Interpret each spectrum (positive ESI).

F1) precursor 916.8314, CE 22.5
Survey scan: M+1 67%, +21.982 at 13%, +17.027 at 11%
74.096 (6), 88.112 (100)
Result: Tentative composition C58H110NO6+. Likely class: Glycerolipids. Confidence 0.77. Retention 14.1 min.

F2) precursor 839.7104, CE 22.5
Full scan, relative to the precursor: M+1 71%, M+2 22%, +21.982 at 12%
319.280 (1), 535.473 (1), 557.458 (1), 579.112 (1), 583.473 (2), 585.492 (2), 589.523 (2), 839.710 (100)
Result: Composition C52H96NaO6+; not identified further. This ion alone may not settle the call. Retention 14.1 min.

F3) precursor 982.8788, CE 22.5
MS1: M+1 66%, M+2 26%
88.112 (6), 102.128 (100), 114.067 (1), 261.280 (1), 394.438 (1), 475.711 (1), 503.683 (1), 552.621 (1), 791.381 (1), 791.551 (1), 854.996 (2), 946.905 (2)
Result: Tentative composition C63H116NO6+. Likely class: Glycerolipids. Confidence 0.72. Retention 14.1 min.

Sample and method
Sample origin: Homo sapiens
Mass spectrometer: Thermo Q Exactive Orbitrap
Study design: Monophasic lipid extraction was characterised in HepG2 cancer cells. Cells were treated with a desaturase inhibitor for 24 h and compared with untreated controls to see changes in lipid families.
Run details: time: 24 h; method: Reversed phase; Acquity CSH C18 (100 x 2.1mm, 1.7um); material: HepG2 cells; strain: HepG2; treatment: untreated control
Project: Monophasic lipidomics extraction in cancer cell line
